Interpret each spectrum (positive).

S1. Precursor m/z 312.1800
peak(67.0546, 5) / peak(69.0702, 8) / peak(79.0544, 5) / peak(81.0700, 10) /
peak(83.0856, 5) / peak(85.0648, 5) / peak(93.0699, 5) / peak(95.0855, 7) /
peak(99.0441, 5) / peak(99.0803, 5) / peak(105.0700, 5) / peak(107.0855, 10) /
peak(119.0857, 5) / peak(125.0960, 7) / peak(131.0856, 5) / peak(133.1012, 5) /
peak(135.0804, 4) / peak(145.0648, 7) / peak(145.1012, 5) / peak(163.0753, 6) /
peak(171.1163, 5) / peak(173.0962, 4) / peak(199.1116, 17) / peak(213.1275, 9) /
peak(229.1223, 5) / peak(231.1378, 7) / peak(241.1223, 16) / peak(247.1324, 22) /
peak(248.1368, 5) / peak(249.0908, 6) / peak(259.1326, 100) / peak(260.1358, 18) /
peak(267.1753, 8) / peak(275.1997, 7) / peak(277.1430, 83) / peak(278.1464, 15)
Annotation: Best ion formula, uncertain: C16H26NO5+. Retention 167 s.
Peaks: 67.0546 = C5H7+ | 69.0702 = C5H9+ | 79.0544 = C6H7+ | 81.0700 = C6H9+ | 83.0856 = C6H11+ | 85.0648 = C5H9O+ | 93.0699 = C7H9+ | 95.0855 = C7H11+ | 99.0441 = C5H7O2+ | 99.0803 = C6H11O+ | 105.0700 = C8H9+ | 107.0855 = C8H11+ | 119.0857 = C9H11+ (C7H15NO5 lost) | 125.0960 = C8H13O+ (C8H13NO4 lost) | 131.0856 = C10H11+ (C6H15NO5 lost) | 133.1012 = C10H13+ (C6H13NO5 lost) | 135.0804 = C9H11O+ (C7H15NO4 lost) | 145.0648 = C10H9O+ (C6H17NO4 lost) | 145.1012 = C11H13+ (C5H13NO5 lost) | 163.0753 = C10H11O2+ (C6H15NO3 lost) | 171.1163 = C13H15+ (C3H11NO5 lost) | 199.1116 = C14H15O+ (C2H11NO4 lost) | 213.1275 = C15H17O+ (CH9NO4 lost) | 229.1223 = C15H17O2+ (CH9NO3 lost) | 231.1378 = C15H19O2+ (CH7NO3 lost) | 241.1223 = C16H17O2+ (H9NO3 lost) | 247.1324 = C15H19O3+ (CH7NO2 lost) | 259.1326 = C16H19O3+ (2 H2O + NH3 lost) | 277.1430 = C16H21O4+ (H2O + NH3 lost)

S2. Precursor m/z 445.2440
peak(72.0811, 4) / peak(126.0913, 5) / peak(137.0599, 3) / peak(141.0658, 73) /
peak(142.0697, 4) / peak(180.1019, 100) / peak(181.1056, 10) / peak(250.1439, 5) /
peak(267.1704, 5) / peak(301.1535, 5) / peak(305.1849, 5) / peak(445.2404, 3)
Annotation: Small ions: 141.0658 C6H9N2O2+. Formula candidates: C23H33N4O5+, score 0.13. Retention 169 s.

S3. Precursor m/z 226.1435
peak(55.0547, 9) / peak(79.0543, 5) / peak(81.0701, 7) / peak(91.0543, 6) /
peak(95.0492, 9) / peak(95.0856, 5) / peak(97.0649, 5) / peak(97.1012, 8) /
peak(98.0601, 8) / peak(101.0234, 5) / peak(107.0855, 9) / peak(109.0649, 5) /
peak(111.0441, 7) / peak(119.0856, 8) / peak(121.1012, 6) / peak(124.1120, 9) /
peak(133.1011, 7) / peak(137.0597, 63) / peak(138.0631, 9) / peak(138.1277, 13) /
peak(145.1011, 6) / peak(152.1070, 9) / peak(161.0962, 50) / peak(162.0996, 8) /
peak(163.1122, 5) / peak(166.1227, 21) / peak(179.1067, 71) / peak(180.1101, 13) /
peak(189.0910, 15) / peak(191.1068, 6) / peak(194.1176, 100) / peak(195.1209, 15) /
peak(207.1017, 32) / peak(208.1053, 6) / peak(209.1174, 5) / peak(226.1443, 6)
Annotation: Likely formula C12H19NO3 ([M+H]+, ion C12H20NO3+). Retention 167 s.
Peaks: 55.0547 = C4H7+ (C8H13NO3 lost) | 79.0543 = C6H7+ (C6H13NO3 lost) | 81.0701 = C6H9+ (C6H11NO3 lost) | 91.0543 = C7H7+ (C5H13NO3 lost) | 95.0492 = C6H7O+ (C6H13NO2 lost) | 95.0856 = C7H11+ (C5H9NO3 lost) | 97.0649 = C6H9O+ (C6H11NO2 lost) | 97.1012 = C7H13+ (C5H7NO3 lost) | 98.0601 = C5H8NO+ (C7H12O2 lost) | 101.0234 = C4H5O3+ (C8H15N lost) | 107.0855 = C8H11+ (C4H9NO3 lost) | 109.0649 = C7H9O+ (C5H11NO2 lost) | 111.0441 = C6H7O2+ (C6H13NO lost) | 119.0856 = C9H11+ (C3H9NO3 lost) | 124.1120 = C8H14N+ (C4H6O3 lost) | 133.1011 = C10H13+ (C2H7NO3 lost) | 137.0597 = C8H9O2+ (C4H11NO lost) | 138.1277 = C9H16N+ (C3H4O3 lost) | 145.1011 = C11H13+ (CH7NO3 lost) | 152.1070 = C9H14NO+ (C3H6O2 lost) | 161.0962 = C11H13O+ (CH7NO2 lost) | 163.1122 = C11H15O+ (CH5NO2 lost) | 166.1227 = C10H16NO+ (C2H4O2 lost) | 179.1067 = C11H15O2+ (CH5NO lost) | 191.1068 = C12H15O2+ (H2O + NH3 lost) | 194.1176 = C11H16NO2+ (CH4O lost) | 209.1174 = C12H17O3+ (NH3 lost) | 226.1443 = C12H20NO3+ precursor

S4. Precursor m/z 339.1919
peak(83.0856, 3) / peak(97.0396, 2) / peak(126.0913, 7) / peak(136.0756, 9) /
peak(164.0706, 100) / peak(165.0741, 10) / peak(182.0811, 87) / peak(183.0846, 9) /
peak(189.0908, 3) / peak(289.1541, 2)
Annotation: Best ion formula, uncertain: C20H28NaO3+. This ion alone may not settle the call. Much of the strong signal is not assigned to this ion. Retention 168 s.

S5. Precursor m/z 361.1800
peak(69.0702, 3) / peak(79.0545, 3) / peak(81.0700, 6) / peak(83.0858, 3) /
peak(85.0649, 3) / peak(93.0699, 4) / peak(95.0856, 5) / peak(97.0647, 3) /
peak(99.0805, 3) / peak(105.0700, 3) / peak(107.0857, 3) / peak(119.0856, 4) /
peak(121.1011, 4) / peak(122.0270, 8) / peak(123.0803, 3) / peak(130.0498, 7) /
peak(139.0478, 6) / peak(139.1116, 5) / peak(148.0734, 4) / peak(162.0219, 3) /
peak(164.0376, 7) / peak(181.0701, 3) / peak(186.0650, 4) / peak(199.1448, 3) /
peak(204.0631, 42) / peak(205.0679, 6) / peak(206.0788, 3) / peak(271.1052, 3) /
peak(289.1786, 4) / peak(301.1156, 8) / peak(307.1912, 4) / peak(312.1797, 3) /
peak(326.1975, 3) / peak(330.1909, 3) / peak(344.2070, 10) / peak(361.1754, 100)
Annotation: Small ions: 130.0498 C5H8NO3+, 119.0856 C9H11+, 107.0857 C8H11+, 105.0700 C8H9+, 95.0856 C7H11+, 93.0699 C7H9+, 83.0858 C6H11+, 81.0700 C6H9+, 79.0545 C6H7+, 69.0702 C5H9+. Retention 167 s.

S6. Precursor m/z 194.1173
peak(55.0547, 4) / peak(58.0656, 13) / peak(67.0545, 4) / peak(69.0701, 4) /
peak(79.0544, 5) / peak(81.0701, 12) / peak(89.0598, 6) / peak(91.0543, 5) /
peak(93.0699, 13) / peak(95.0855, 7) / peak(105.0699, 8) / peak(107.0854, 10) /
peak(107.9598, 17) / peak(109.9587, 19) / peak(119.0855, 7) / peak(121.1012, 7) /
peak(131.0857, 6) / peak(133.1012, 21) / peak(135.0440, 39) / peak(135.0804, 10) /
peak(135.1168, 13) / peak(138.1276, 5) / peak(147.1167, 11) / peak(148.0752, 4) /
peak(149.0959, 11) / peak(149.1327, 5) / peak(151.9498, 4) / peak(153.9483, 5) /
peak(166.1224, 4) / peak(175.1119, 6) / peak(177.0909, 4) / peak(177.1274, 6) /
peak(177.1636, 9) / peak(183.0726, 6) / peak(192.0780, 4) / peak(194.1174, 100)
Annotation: Ion formula C11H16NO2+; adduct and structure open. This scan alone may not settle the call. Retention 164 s.
Peaks: 55.0547 = C4H7+ (C7H9NO2 lost) | 58.0656 = C3H8N+ (C8H8O2 lost) | 67.0545 = C5H7+ (C6H9NO2 lost) | 69.0701 = C5H9+ (C6H7NO2 lost) | 79.0544 = C6H7+ (C5H9NO2 lost) | 81.0701 = C6H9+ (C5H7NO2 lost) | 91.0543 = C7H7+ (C4H9NO2 lost) | 93.0699 = C7H9+ (C4H7NO2 lost) | 95.0855 = C7H11+ (C4H5NO2 lost) | 105.0699 = C8H9+ (C3H7NO2 lost) | 107.0854 = C8H11+ (C3H5NO2 lost) | 119.0855 = C9H11+ (C2H5NO2 lost) | 131.0857 = C10H11+ (CH5NO2 lost) | 133.1012 = C10H13+ (CH3NO2 lost) | 135.0440 = C8H7O2+ (C3H9N lost) | 135.0804 = C9H11O+ (C2H5NO lost) | 135.1168 = C10H15+ (CHNO2 lost) | 138.1276 = C9H16N+ (C2O2 lost) | 148.0752 = C9H10NO+ (C2H6O lost) | 149.0959 = C10H13O+ (CH3NO lost) | 166.1224 = C10H16NO+ (CO lost) | 177.0909 = C11H13O2+ (NH3 lost) | 194.1174 = C11H16NO2+ precursor
Chance of each structure for C11H15NO2 [M+H]+: 1,3-Benzodioxolylbutanamine, CCC(N)Cc1ccc2c(c1)OCO2 0.07 | 3,4-Methylenedioxy-N-methylamphetamine (MDMA), CNC(C)Cc1ccc2c(c1)OCO2 0.04 | not listed 0.89

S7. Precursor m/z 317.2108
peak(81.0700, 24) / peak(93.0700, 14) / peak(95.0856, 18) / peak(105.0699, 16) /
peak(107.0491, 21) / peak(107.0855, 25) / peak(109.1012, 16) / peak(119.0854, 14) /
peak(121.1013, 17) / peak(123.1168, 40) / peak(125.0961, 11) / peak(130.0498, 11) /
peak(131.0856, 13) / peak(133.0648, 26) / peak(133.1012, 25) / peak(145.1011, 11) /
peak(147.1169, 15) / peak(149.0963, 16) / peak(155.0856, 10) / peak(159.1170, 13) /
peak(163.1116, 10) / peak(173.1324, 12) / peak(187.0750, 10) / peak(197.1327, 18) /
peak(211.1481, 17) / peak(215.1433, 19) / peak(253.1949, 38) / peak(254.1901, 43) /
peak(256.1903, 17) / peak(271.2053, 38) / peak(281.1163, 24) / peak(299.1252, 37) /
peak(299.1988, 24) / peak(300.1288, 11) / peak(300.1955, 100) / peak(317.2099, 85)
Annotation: Likely formula C20H28O3 ([M+H]+, ion C20H29O3+). Retention 166 s.
Peaks: 81.0700 = C6H9+ | 93.0700 = C7H9+ | 95.0856 = C7H11+ | 105.0699 = C8H9+ | 107.0491 = C7H7O+ | 107.0855 = C8H11+ | 109.1012 = C8H13+ | 119.0854 = C9H11+ (C11H18O3 lost) | 123.1168 = C9H15+ (C11H14O3 lost) | 125.0961 = C8H13O+ (C12H16O2 lost) | 131.0856 = C10H11+ (C10H18O3 lost) | 133.0648 = C9H9O+ (C11H20O2 lost) | 133.1012 = C10H13+ (C10H16O3 lost) | 145.1011 = C11H13+ (C9H16O3 lost) | 147.1169 = C11H15+ (C9H14O3 lost) | 149.0963 = C10H13O+ (C10H16O2 lost) | 155.0856 = C12H11+ (C8H18O3 lost) | 159.1170 = C12H15+ (C8H14O3 lost) | 163.1116 = C11H15O+ (C9H14O2 lost) | 173.1324 = C13H17+ (C7H12O3 lost) | 187.0750 = C12H11O2+ (C8H18O lost) | 197.1327 = C15H17+ (C5H12O3 lost) | 211.1481 = C16H19+ (C4H10O3 lost) | 215.1433 = C15H19O+ (C5H10O2 lost) | 253.1949 = C19H25+ (CH2O2 + H2O lost) | 271.2053 = C19H27O+ (CH2O2 lost) | 299.1988 = C20H27O2+ (H2O lost) | 317.2099 = C20H29O3+ precursor
Chance of each structure: CC(C)C1(O)C=C2C(=O)CC3C(C)(C(=O)O)CCCC3(C)C2CC1 as [M+H-H2O]+ 0.09 | CC(C)c1ccc2c(c1)C(O)CC1C(C)(C(=O)O)CCCC21C as [M+H]+ 0.09 | not listed 0.82

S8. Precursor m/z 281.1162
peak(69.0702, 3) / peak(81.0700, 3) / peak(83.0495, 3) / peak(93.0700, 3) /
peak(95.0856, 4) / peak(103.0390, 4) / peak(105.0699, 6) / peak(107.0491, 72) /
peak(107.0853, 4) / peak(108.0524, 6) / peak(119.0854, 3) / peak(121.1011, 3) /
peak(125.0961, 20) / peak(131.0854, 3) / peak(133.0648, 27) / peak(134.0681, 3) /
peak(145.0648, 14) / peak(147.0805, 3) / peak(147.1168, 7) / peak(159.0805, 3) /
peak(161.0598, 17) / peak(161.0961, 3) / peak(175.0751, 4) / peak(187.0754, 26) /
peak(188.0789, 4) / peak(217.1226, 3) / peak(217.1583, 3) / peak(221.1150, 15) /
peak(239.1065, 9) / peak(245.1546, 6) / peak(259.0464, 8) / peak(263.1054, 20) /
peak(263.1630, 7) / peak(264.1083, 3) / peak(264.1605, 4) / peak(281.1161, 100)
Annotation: Ion formula C18H17O3+; adduct and structure open. Retention 165 s.
Peaks: 69.0702 = C5H9+ | 81.0700 = C6H9+ | 93.0700 = C7H9+ (C11H8O3 lost) | 95.0856 = C7H11+ (C11H6O3 lost) | 103.0390 = C4H7O3+ (C14H10 lost) | 105.0699 = C8H9+ (C10H8O3 lost) | 107.0491 = C7H7O+ (C11H10O2 lost) | 107.0853 = C8H11+ (C10H6O3 lost) | 119.0854 = C9H11+ (C9H6O3 lost) | 133.0648 = C9H9O+ (C9H8O2 lost) | 145.0648 = C10H9O+ (C8H8O2 lost) | 147.0805 = C10H11O+ (C8H6O2 lost) | 159.0805 = C11H11O+ (C7H6O2 lost) | 161.0598 = C10H9O2+ (C8H8O lost) | 175.0751 = C11H11O2+ (C7H6O lost) | 187.0754 = C12H11O2+ (C6H6O lost) | 239.1065 = C16H15O2+ (C2H2O lost) | 263.1054 = C18H15O2+ (H2O lost) | 281.1161 = C18H17O3+ precursor
Chance of each structure: Enterolactone, O=C1OCC(Cc2cccc(O)c2)C1Cc1cccc(O)c1 as [M+H-H2O]+ 0.24 | O=CC(=Cc1ccc(O)cc1)CC=Cc1ccc(O)cc1 as [M+H]+ 0.09 | not listed 0.67

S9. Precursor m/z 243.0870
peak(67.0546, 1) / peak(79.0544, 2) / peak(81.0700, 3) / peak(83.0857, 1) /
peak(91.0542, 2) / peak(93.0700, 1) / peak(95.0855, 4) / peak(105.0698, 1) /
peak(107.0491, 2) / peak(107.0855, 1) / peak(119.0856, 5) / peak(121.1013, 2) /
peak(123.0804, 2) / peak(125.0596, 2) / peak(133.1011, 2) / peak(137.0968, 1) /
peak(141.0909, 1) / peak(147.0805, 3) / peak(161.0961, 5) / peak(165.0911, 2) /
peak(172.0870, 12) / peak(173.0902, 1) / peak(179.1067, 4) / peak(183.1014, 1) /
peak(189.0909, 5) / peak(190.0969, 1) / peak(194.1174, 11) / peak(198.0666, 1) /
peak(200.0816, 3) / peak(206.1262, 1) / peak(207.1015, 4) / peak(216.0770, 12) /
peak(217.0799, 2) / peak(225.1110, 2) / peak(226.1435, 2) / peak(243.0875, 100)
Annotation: [M+H]+ of C12H10N4O2, probably lumichrome, Cc1cc2nc3[nH]c(=O)[nH]c(=O)c3nc2cc1C. Retention 163 s.

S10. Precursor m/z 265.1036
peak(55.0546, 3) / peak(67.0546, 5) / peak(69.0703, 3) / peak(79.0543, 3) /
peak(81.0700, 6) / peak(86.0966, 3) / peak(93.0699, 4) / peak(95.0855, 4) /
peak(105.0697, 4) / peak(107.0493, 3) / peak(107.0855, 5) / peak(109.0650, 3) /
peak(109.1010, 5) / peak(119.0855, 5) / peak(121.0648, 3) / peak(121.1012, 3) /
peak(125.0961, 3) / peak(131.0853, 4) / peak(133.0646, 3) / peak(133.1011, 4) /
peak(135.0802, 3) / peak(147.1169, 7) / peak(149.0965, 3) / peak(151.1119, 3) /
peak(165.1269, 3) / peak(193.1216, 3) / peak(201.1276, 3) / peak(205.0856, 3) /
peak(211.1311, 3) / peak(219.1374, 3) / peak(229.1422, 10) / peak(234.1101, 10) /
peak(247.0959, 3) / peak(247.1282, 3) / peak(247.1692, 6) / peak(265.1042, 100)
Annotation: Small ions: 149.0965 C10H13O+, 133.1011 C10H13+, 119.0855 C9H11+, 109.1010 C8H13+, 107.0855 C8H11+, 105.0697 C8H9+, 95.0855 C7H11+, 93.0699 C7H9+, 81.0700 C6H9+, 79.0543 C6H7+, 69.0703 C5H9+, 67.0546 C5H7+, 55.0546 C4H7+. Retention 168 s.

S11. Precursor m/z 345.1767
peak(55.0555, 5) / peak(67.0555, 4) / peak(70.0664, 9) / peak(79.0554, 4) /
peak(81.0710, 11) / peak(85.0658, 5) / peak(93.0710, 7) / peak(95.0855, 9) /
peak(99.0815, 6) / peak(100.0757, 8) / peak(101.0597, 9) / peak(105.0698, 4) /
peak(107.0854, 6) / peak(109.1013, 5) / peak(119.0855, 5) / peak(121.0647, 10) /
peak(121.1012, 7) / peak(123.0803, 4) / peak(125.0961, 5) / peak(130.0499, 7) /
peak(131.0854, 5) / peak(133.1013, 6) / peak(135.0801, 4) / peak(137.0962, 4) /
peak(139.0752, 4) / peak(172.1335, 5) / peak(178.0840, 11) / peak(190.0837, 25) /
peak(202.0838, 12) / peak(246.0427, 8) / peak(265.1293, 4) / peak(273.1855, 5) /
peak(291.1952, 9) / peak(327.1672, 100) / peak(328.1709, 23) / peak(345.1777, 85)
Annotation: Precursor loses H2O to 327.1672. Small ions: 133.1013 C10H13+, 130.0499 C5H8NO3+, 119.0855 C9H11+, 109.1013 C8H13+, 107.0854 C8H11+, 99.0815 C6H11O+, 95.0855 C7H11+, 93.0710 C7H9+, 85.0658 C5H9O+. Formula candidates: C14H25N4O6+, score 0.33. Retention 170 s.

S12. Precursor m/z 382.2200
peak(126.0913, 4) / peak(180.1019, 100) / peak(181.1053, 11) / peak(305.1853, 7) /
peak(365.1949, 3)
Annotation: Best ion formula, uncertain: C20H32NO6+. This spectrum alone may not be enough to confirm it. Retention 171 s.
Peaks: 180.1019 = C10H14NO2+

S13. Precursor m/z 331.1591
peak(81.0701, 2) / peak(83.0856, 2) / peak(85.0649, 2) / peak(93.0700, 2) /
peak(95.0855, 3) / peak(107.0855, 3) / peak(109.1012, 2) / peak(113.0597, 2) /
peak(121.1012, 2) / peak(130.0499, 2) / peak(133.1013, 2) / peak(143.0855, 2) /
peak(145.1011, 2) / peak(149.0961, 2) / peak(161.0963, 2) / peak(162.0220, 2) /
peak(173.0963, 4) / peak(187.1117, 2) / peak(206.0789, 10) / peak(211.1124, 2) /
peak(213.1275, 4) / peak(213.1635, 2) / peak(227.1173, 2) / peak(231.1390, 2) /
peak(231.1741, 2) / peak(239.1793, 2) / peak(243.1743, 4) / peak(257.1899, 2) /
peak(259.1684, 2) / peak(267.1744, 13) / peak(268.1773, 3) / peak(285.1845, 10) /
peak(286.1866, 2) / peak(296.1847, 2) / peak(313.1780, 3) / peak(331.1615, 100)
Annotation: Small ions: 145.1011 C11H13+, 143.0855 C11H11+, 133.1013 C10H13+, 130.0499 C5H8NO3+, 109.1012 C8H13+, 107.0855 C8H11+, 95.0855 C7H11+, 93.0700 C7H9+, 83.0856 C6H11+, 81.0701 C6H9+. Retention 165 s.

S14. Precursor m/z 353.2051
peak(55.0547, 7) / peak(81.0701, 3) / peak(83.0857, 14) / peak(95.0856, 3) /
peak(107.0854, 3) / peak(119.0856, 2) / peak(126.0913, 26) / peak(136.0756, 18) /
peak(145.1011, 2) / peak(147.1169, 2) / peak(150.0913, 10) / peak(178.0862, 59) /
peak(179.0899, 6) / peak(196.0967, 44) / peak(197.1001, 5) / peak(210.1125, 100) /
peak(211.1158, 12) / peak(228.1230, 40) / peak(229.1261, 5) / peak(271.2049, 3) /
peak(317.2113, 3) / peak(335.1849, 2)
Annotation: Small ions: 83.0857 C6H11+, 55.0547 C4H7+. Retention 173 s.

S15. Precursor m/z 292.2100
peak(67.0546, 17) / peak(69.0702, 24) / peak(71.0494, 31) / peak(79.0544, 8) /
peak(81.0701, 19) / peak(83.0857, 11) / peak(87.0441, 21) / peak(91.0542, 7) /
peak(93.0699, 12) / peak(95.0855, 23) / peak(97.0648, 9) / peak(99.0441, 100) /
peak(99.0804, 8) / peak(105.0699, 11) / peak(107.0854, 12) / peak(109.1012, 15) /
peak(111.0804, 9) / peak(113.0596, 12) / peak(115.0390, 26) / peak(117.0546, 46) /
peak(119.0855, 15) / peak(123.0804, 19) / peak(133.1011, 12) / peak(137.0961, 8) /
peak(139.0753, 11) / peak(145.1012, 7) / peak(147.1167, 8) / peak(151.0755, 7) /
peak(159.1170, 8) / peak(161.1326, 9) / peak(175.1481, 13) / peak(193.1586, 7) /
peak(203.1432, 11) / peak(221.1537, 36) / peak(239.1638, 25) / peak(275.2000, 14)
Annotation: Tentatively the lipid FA 14:1;O3 (C14H26O5, [M+NH4]+). Retention 172 s.
Peaks: 67.0546 = C5H7+ | 69.0702 = C5H9+ | 71.0494 = C4H7O+ | 79.0544 = C6H7+ | 81.0701 = C6H9+ | 83.0857 = C6H11+ | 87.0441 = C4H7O2+ | 91.0542 = C7H7+ | 93.0699 = C7H9+ (C7H21NO5 lost) | 95.0855 = C7H11+ (C7H19NO5 lost) | 97.0648 = C6H9O+ (C8H21NO4 lost) | 99.0441 = C5H7O2+ (C9H23NO3 lost) | 99.0804 = C6H11O+ (C8H19NO4 lost) | 105.0699 = C8H9+ (C6H21NO5 lost) | 107.0854 = C8H11+ (C6H19NO5 lost) | 109.1012 = C8H13+ (C6H17NO5 lost) | 111.0804 = C7H11O+ (C7H19NO4 lost) | 113.0596 = C6H9O2+ (C8H21NO3 lost) | 115.0390 = C5H7O3+ (C9H23NO2 lost) | 117.0546 = C5H9O3+ (C9H21NO2 lost) | 119.0855 = C9H11+ (C5H19NO5 lost) | 123.0804 = C8H11O+ (C6H19NO4 lost) | 133.1011 = C10H13+ (C4H17NO5 lost) | 137.0961 = C9H13O+ (C5H17NO4 lost) | 139.0753 = C8H11O2+ (C6H19NO3 lost) | 145.1012 = C11H13+ (C3H17NO5 lost) | 147.1167 = C11H15+ (C3H15NO5 lost) | 151.0755 = C9H11O2+ (C5H19NO3 lost) | 159.1170 = C12H15+ (C2H15NO5 lost) | 161.1326 = C12H17+ (C2H13NO5 lost) | 175.1481 = C13H19+ (CH11NO5 lost) | 193.1586 = C13H21O+ (CH9NO4 lost) | 203.1432 = C14H19O+ (H11NO4 lost) | 221.1537 = C14H21O2+ (H9NO3 lost) | 239.1638 = C14H23O3+ (2 H2O + NH3 lost)

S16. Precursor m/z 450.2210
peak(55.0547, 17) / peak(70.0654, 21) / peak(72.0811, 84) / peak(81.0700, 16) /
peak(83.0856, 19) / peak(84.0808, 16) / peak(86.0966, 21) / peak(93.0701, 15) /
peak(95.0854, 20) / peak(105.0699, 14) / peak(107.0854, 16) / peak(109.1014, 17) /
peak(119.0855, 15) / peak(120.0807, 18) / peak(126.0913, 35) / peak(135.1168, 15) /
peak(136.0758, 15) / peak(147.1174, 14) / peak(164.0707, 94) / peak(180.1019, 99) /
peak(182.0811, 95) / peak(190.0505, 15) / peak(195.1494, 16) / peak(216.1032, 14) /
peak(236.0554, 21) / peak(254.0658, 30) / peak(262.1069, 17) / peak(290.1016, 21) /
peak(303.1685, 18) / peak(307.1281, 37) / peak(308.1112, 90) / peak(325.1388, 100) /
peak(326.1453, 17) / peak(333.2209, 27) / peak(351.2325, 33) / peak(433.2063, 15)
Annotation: Best ion formula, uncertain: C22H32N3O7+. This scan alone may not settle the call. Retention 166 s.
Peaks: 55.0547 = C4H7+ | 70.0654 = C4H8N+ | 72.0811 = C4H10N+ | 81.0700 = C6H9+ | 83.0856 = C6H11+ | 84.0808 = C5H10N+ | 86.0966 = C5H12N+ | 93.0701 = C7H9+ | 95.0854 = C7H11+ | 105.0699 = C8H9+ | 107.0854 = C8H11+ | 109.1014 = C8H13+ | 119.0855 = C9H11+ | 120.0807 = C8H10N+ | 126.0913 = C7H12NO+ | 135.1168 = C10H15+ | 136.0758 = C8H10NO+ | 147.1174 = C11H15+ | 164.0707 = C9H10NO2+ | 180.1019 = C10H14NO2+ | 182.0811 = C9H12NO3+ | 190.0505 = C10H8NO3+ | 195.1494 = C11H19N2O+ | 216.1032 = C13H14NO2+ | 236.0554 = C11H10NO5+ | 254.0658 = C11H12NO6+ (C11H20N2O lost) | 262.1069 = C14H16NO4+ (C8H16N2O3 lost) | 290.1016 = C15H16NO5+ (C7H16N2O2 lost) | 303.1685 = C17H23N2O3+ (C5H9NO4 lost) | 307.1281 = C15H19N2O5+ (C7H13NO2 lost) | 308.1112 = C15H18NO6+ (C7H14N2O lost) | 325.1388 = C15H21N2O6+ (C7H11NO lost) | 326.1453 = C15H22N2O6+•

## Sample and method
Sample origin: Rattus norvegicus
MS platform: Q Exactive
Material: feces
Title: ONR RatStudy
Tags: Sleep Deprivation
Repository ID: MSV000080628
